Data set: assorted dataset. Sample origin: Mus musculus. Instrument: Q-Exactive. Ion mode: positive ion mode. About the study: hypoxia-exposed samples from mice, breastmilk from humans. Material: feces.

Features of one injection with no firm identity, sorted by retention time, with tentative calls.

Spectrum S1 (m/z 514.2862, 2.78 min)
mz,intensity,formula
70.065,64,C4H8N+
86.097,40,C5H12N+
126.022,100,C2H8NO3S+
159.117,18,C12H15+
199.149,14,C15H19+
208.064,20,C7H14NO4S+
209.133,24,C16H17+
211.149,14,C16H19+
227.143,25,C16H19O+
229.155,99,
317.227,21,C24H29+
319.242,19,C24H31+
335.237,55,C24H31O+
336.241,17,
337.253,32,C24H33O+
353.248,17,C24H33O2+
460.252,19,C26H38NO4S+ loss of 3 H2O
462.268,32,
ID: Ion C26H44NO7S+, likely [M+H]+ of C26H43NO7S; structure open.
Possible structures for C26H43NO7S [M+H]+ (probability): 7-oxo-taurodeoxycholate, CC(CCC(=O)NCCS(=O)(=O)O)C1CCC2C3C(=O)CC4CC(O)CCC4(C)C3CC(O)C12C: 0.18; CC(CCC(=O)NCCS(=O)(=O)O)C1CCC2C3C(=O)C(O)C4CC(O)CCC4(C)C3CCC12C (in silico): 0.04; CC(CCC(=O)NCCS(=O)(=O)O)C1CC(O)C2=C3CCC4CC(O)CCC4(C)C3CC(O)C21C (in silico): 0.03; something else: 0.75

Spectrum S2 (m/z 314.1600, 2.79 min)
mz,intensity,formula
55.055,13,C4H7+
83.086,30,C6H11+
86.097,4,
107.086,7,C8H11+
126.092,100,C7H12NO+
127.095,8,
171.117,8,C13H15+
185.133,4,C14H17+
196.134,6,C11H18NO2+
236.128,15,C13H18NO3+ loss of C2H6O3
250.144,5,C14H20NO3+ loss of CH2O2 + H2O
251.180,4,
269.190,5,
278.139,11,C15H20NO4+ loss of 2 H2O
296.150,10,C15H22NO5+ loss of H2O
297.222,34,
298.225,4,
314.160,12,C15H24NO6+ precursor
ID: Composition C15H24NO6+; not identified further. This scan alone may not settle the call.

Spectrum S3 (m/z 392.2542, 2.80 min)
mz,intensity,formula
69.070,3,
81.070,2,
84.045,3,
86.097,100,C5H12N+
87.100,5,
120.081,31,C8H10N+
121.085,3,
126.022,3,
149.024,5,C8H5O3+
159.092,4,C10H11N2+
166.087,6,C9H12NO2+
199.181,27,C11H23N2O+
200.185,4,
227.176,12,C12H23N2O2+
233.165,15,C14H21N2O+
234.169,2,
261.160,4,
279.171,8,C15H23N2O3+
ID: Tentatively Leu-Ile-Phe, CCC(C)C(NC(=O)C(N)CC(C)C)C(=O)NC(Cc1ccccc1)C(=O)O or a related isomer (C21H33N3O4, [M+H]+).
Possible structures for C21H33N3O4 [M+H]+ (probability): Leu-Leu-Phe, CC(C)CC(N)C(=O)NC(CC(C)C)C(=O)NC(Cc1ccccc1)C(=O)O: 0.14; Ile-Leu-Phe, CCC(C)C(N)C(=O)NC(CC(C)C)C(=O)NC(Cc1ccccc1)C(=O)O: 0.05; Ile-Ile-Phe, CCC(C)C(N)C(=O)NC(C(=O)NC(Cc1ccccc1)C(=O)O)C(C)CC: 0.04; Leu-Ile-Phe, CCC(C)C(NC(=O)C(N)CC(C)C)C(=O)NC(Cc1ccccc1)C(=O)O: 0.03; something else: 0.74

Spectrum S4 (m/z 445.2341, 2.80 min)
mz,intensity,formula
70.066,28,C4H8N+
72.081,76,C4H10N+
86.097,100,C5H12N+
120.081,87,C8H10N+
137.060,39,C8H9O2+
159.092,12,C10H11N2+
173.129,22,C8H17N2O2+
174.092,34,C11H12NO+
175.095,15,
179.071,12,C10H11O3+
201.124,18,C9H17N2O3+
207.113,12,C11H15N2O2+
245.186,11,C12H25N2O3+
250.144,89,C14H20NO3+
251.148,14,
267.171,67,C14H23N2O3+
268.174,14,
445.234,21,C24H33N2O6+ precursor
ID: [M+H]+ of C24H32N2O6; best candidate, uncertain: JBIR-94, COc1cc(CCC(=O)NCCCCNC(=O)CCc2ccc(O)c(OC)c2)ccc1O.
Possible structures for C24H32N2O6 [M+H]+ (probability): JBIR-94, COc1cc(CCC(=O)NCCCCNC(=O)CCc2ccc(O)c(OC)c2)ccc1O: 0.59; COc1ccc(CCC(=O)NCCCCNC(=O)CCc2ccc(OC)c(O)c2)cc1O (in silico): 0.03; something else: 0.38

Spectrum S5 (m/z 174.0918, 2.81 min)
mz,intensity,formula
84.960,1,
86.006,1,
86.097,8,
88.022,12,
106.992,2,
118.065,1,
125.003,3,
130.033,10,
130.066,46,C9H8N+ loss of C2H4O
132.081,2,C9H10N+ loss of C2H2O
132.102,2,
133.927,1,
145.053,2,
146.061,45,C9H8NO+ loss of C2H4
147.064,4,
151.938,2,
158.003,1,
174.092,100,C11H12NO+ precursor
ID: Tentative composition C11H12NO+. This spectrum alone may not be enough to confirm it.

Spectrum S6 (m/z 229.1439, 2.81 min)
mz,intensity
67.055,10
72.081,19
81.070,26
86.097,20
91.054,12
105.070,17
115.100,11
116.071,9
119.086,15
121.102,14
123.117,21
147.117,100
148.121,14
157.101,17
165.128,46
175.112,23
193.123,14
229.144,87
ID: Losses from the precursor: 2 H2O to 193.123, 3 H2O to 175.112, CH2O2 + H2O to 165.128. Fragments with one fitting formula: 165.128 C11H17O+, 123.117 C9H15+, 121.102 C9H13+, 86.097 C5H12N+, 81.070 C6H9+, 72.081 C4H10N+, 67.055 C5H7+. Commonly read as 86.097 (leucine or isoleucine immonium), though other structures fit. No formula scored well. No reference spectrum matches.

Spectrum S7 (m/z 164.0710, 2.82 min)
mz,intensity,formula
83.061,2,
91.054,3,
93.070,1,
100.025,6,
108.081,2,
118.035,2,
119.086,1,
120.081,14,C8H10N+ loss of CO2
121.065,1,
123.044,1,
124.040,6,C6H6NO2+ loss of C3H4
124.087,3,
136.076,100,C8H10NO+ loss of CO
137.080,10,
140.071,3,
142.967,6,
148.087,1,
164.071,26,C9H10NO2+ precursor
ID: [M+H-H2O]+ of C9H11NO3; best candidate, uncertain: Tyrosine, NC(Cc1ccc(O)cc1)C(=O)O.
Possible structures for C9H11NO3 [M+H-H2O]+ (probability): Tyrosine, NC(Cc1ccc(O)cc1)C(=O)O: 0.66; something else: 0.34

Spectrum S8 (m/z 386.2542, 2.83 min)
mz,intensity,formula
86.097,30,
107.086,17,C8H11+
133.102,15,C10H13+
134.097,18,
180.102,100,C10H14NO2+
209.118,17,C12H17O3+
217.097,21,
241.195,14,C18H25+
251.180,55,C19H23+
261.135,82,C12H21O6+
269.190,32,C19H25O+
275.165,16,C17H23O3+
287.201,31,C19H27O2+ loss of CH9NO4
297.185,37,C20H25O2+ loss of H11NO4
315.196,45,C20H27O3+ loss of H9NO3
316.190,45,
333.207,21,C20H29O4+ loss of 2 H2O + NH3
358.201,17,
ID: Tentative composition C20H36NO6+.

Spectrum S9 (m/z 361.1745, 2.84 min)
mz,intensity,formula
81.070,7,C6H9+
95.086,8,C7H11+
107.086,6,C8H11+
121.102,5,C9H13+
126.022,6,
135.081,7,C9H11O+
137.097,5,C9H13O+
148.074,6,C7H11NNaO+
159.117,5,C12H15+
177.128,7,C12H17O+
204.064,54,C9H11NNaO3+
205.067,6,
257.117,8,C16H17O3+
291.196,9,
315.159,9,
343.153,8,
344.154,6,
361.174,100,C17H26N2NaO5+ precursor
ID: Tentative composition C17H26N2NaO5+. This ion alone may not settle the call.

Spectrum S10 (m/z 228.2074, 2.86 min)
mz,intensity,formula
55.935,6,
57.070,7,C4H9+
72.081,100,C4H10N+
81.070,6,C6H9+
105.935,7,
116.952,7,
128.951,11,
146.962,8,
147.117,18,
156.139,53,C9H18NO+ loss of C3H8N2
163.940,29,
163.965,11,
165.127,7,
181.951,14,
183.150,48,C10H19N2O+ loss of C2H7N
184.153,8,
186.957,12,
213.113,9,
ID: Tentative composition C12H26N3O+.

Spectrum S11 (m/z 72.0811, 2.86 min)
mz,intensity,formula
53.039,1,
55.018,1,
55.055,72,C4H7+ loss of NH3
56.050,3,
56.058,3,
57.058,23,
72.081,100,C4H10N+ precursor
ID: Tentative composition C4H10N+.

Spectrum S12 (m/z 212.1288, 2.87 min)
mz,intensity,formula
55.055,35,C4H7+
72.081,14,C4H10N+
83.086,63,C6H11+
84.960,22,
88.076,14,C4H10NO+
88.953,52,
121.102,14,C9H13+ loss of C2H5NO3
124.113,12,C8H14N+ loss of C3H4O3
126.092,100,C7H12NO+ loss of C4H6O2
131.086,11,C10H11+ loss of CH7NO3
131.930,29,
138.128,17,C9H16N+ loss of C2H2O3
141.001,13,
147.990,17,
149.096,31,C10H13O+ loss of CH5NO2
149.941,62,
194.118,39,C11H16NO2+ loss of H2O
212.129,44,C11H18NO3+ precursor
ID: Ion C11H18NO3+, likely [M+H]+ of C11H17NO3; structure open. This scan alone may not settle the call.

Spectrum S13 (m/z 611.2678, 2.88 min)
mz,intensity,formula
126.022,89,C2H8NO3S+
133.102,9,C10H13+
208.064,26,C7H14NO4S+
211.149,9,C16H19+
225.164,11,C17H21+
227.143,9,C16H19O+
229.159,16,C16H21O+
243.175,17,C17H23O+
317.227,11,
335.237,48,
336.241,13,
353.248,41,
354.251,11,
460.252,18,
478.263,100,
479.266,34,
496.273,11,
514.286,10,C26H44NO7S+ loss of H3NO3S
ID: Ion C26H47N2O10S2+, likely [M+NH4]+ of C26H43NO10S2; structure open. Likely class: Steroids and steroid derivatives.
Possible structures for C26H43NO10S2 [M+NH4]+ (probability): Taurocholenate sulfate, CC(C=CC(=O)NCCS(=O)(=O)O)C1CCC2C3C(O)CC4CC(OS(=O)(=O)O)CCC4(C)C3CC(O)C12C: 0.10; CC(CCC(=O)NCCS(=O)(=O)O)C1CCC2C3C(OS(=O)(=O)O)CC4CC(=O)CCC4(C)C3CC(O)C12C (in silico): 0.07; CC(CCC(=O)NCCS(=O)(=O)O)C1CCC2C3C(O)CC4CC(=O)CCC4(C)C3CC(OS(=O)(=O)O)C12C (in silico): 0.04; something else: 0.79

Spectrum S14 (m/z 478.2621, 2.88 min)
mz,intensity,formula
72.081,11,C4H10N+
86.097,16,C5H12N+
119.086,11,C9H11+
120.081,10,C8H10N+
123.081,11,C8H11O+
126.022,100,C2H8NO3S+
133.102,13,C10H13+
159.117,10,C12H15+
180.102,15,C10H14NO2+
208.064,21,C7H14NO4S+
211.149,13,C16H19+
225.164,13,C17H21+
229.159,16,C16H21O+
243.175,18,C17H23O+
335.237,32,C24H31O+
353.248,37,C24H33O2+
354.251,12,
478.262,25,C26H40NO5S+ precursor
ID: Ion C26H40NO5S+, likely [M+H-2H2O]+ of C26H43NO7S; structure open. Likely class: Steroids and steroid derivatives.
Possible structures (probability): CC(CCC(=O)NCCS(=O)(=O)O)C1CCC2C3C=CC4CC(=O)CCC4(C)C3CC(O)C12C as [M+H-H2O]+ (in silico): 0.07; CC(CCC(=O)NCCS(=O)(=O)O)C1CCC2=C3CCC4CC(=O)CCC4(C)C3C=CC21C as [M+H]+ (in silico): 0.04; something else: 0.89

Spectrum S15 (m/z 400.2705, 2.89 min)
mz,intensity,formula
70.065,75,
86.097,49,
107.086,45,C8H11+
126.022,42,
147.117,41,C11H15+
231.138,46,
259.133,74,
283.170,52,C19H23O2+
285.185,48,C19H25O2+
301.180,58,C19H25O3+ loss of C2H13NO3
303.196,42,C19H27O3+ loss of C2H11NO3
311.201,57,C21H27O2+ loss of H11NO4
319.191,46,C19H27O4+ loss of C2H11NO2
329.176,57,
329.212,100,C21H29O3+ loss of H9NO3
347.186,53,
347.222,67,C21H31O4+ loss of 2 H2O + NH3
400.269,40,C21H38NO6+ precursor
ID: Tentative composition C21H38NO6+.

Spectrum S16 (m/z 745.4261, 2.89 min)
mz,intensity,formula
70.065,35,C4H8N+
84.045,10,C4H6NO+
86.097,100,C5H12N+
101.071,14,C4H9N2O+
120.081,21,C8H10N+
127.087,14,C6H11N2O+
155.082,14,C7H11N2O2+
187.108,51,C8H15N2O3+
230.129,19,C13H16N3O+
231.113,23,C13H15N2O2+
233.165,7,C14H21N2O+
244.130,17,C10H18N3O4+
248.140,32,C13H18N3O2+
258.124,14,C14H16N3O2+
276.135,31,C14H18N3O3+
371.208,8,
372.192,11,C20H26N3O4+
389.219,30,
ID: Tentative composition C36H57N8O9+. Likely class: Polypeptides.

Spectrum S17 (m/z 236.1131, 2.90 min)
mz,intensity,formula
57.034,13,C3H5O+
83.930,8,
84.938,3,
107.086,4,C8H11+
118.944,4,
125.965,4,
126.056,4,
138.056,4,
149.962,8,
154.967,10,
159.065,100,C7H11O4+ loss of C2H7NO2
160.069,9,
172.978,57,
173.133,4,
173.978,4,
190.989,14,
195.089,7,
195.994,7,
ID: [M+NH4]+ of C9H14O6, probably triacetin, CC(=O)OCC(COC(C)=O)OC(C)=O.
Possible structures for C9H14O6 [M+NH4]+ (probability): triacetin, CC(=O)OCC(COC(C)=O)OC(C)=O: 0.81; 1,1-diacetyloxypropan-2-yl acetate, CC(=O)OC(C)C(OC(C)=O)OC(C)=O: 0.04; something else: 0.15

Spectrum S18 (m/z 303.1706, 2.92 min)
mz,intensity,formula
96.081,2,
120.081,2,
124.076,24,C7H10NO+
125.079,2,
136.113,1,
138.092,4,C8H12NO+
180.102,100,C10H14NO2+
181.106,12,
303.171,3,C17H23N2O3+ precursor
ID: Tentative composition C17H23N2O3+. May be an in-source fragment.

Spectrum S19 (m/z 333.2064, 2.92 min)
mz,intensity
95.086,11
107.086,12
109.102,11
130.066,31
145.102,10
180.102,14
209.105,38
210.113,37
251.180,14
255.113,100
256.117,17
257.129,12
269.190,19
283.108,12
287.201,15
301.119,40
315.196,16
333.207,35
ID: Ion C20H29O4+, likely [M+H]+ of C20H28O4; structure open. Much of the strong signal is not assigned to this ion.

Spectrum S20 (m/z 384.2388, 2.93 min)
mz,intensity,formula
107.086,18,C8H11+
109.102,16,C8H13+
126.022,22,
147.081,27,C10H11O+
165.091,100,C10H13O2+
225.164,15,C17H21+
227.143,18,
239.180,17,C18H23+
267.175,33,C19H23O+
269.191,16,C19H25O+
275.164,29,C17H23O3+
285.185,43,C19H25O2+ loss of CH9NO4
291.159,62,C17H23O4+ loss of C3H11NO2
303.196,34,C19H27O3+ loss of CH7NO3
315.196,18,
331.191,44,C20H27O4+ loss of 2 H2O + NH3
333.207,16,
349.201,16,C20H29O5+ loss of H2O + NH3
ID: Ion C20H34NO6+, likely [M+NH4]+ of C20H30O6; structure open.

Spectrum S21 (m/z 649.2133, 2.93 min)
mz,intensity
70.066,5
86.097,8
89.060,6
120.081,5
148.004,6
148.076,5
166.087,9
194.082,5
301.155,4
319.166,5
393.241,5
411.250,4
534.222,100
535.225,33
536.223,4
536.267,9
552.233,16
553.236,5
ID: Fragments with one fitting formula: 89.060 C4H9O2+, 86.097 C5H12N+. No formula scored well. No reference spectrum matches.

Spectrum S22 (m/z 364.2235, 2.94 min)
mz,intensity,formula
81.070,7,C6H9+
126.022,13,
148.076,74,C9H10NO+
149.079,7,
166.087,100,C9H12NO2+
167.090,10,
180.102,11,C10H14NO2+
194.082,42,C10H12NO3+
273.160,35,C16H21N2O2+ loss of C3H9NO2
283.170,9,
291.171,8,C16H23N2O3+ loss of C3H7NO
301.155,36,C17H21N2O3+ loss of C2H9NO
301.180,8,
302.159,9,
319.166,33,C17H23N2O4+ loss of C2H7N
320.169,10,
329.176,8,
347.186,8,
ID: Tentative composition C19H30N3O4+. This scan alone may not settle the call.

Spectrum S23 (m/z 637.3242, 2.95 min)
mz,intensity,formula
70.065,5,C4H8N+
86.097,11,C5H12N+
120.081,7,C8H10N+
148.076,63,C9H10NO+
149.079,8,
166.087,100,C9H12NO2+
167.090,9,
180.102,7,C10H14NO2+
194.082,36,C10H12NO3+
273.160,40,C16H21N2O2+
274.163,8,
291.171,9,C16H23N2O3+
301.155,54,C17H21N2O3+
302.158,9,
319.166,81,C17H23N2O4+
320.169,13,
335.237,7,C24H31O+
478.263,7,
ID: Tentative composition C34H45N4O8+.

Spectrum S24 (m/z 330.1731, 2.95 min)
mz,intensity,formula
81.070,35,C6H9+
93.070,40,C7H9+
95.086,56,C7H11+
105.070,27,C8H9+
107.086,100,C8H11+
109.101,32,C8H13+
121.102,46,C9H13+
126.022,42,
133.102,26,C10H13+
145.102,28,C11H13+
147.081,27,C10H11O+
147.117,32,C11H15+
149.133,77,C11H17+
187.149,33,C14H19+
205.159,63,C14H21O+
267.175,85,
285.185,75,
313.180,37,
ID: Tentative composition C16H28NO4S+. This spectrum alone may not be enough to confirm it.

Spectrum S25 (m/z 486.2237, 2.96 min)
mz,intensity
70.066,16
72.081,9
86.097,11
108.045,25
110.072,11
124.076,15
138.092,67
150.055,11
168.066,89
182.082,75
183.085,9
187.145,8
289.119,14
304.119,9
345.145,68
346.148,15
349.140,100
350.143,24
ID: Tentative formulas, best first: C25H32N3O7+ (96% of fragment height). If right, neutral C25H31N3O7, [M+H]+. If C25H32N3O7+: fragment formulas: 349.140 C17H21N2O6+, 345.145 C18H21N2O5+, 304.119 C16H18NO5+, 289.119 C15H17N2O4+, 187.145 C9H19N2O2+, 182.082 C9H12NO3+, 168.066 C8H10NO3+, 150.055 C8H8NO2+, 138.092 C8H12NO+, 124.076 C7H10NO+, 110.072 C5H8N3+, 108.045 C6H6NO+, 86.097 C5H12N+, 72.081 C4H10N+, 70.066 C4H8N+. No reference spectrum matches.
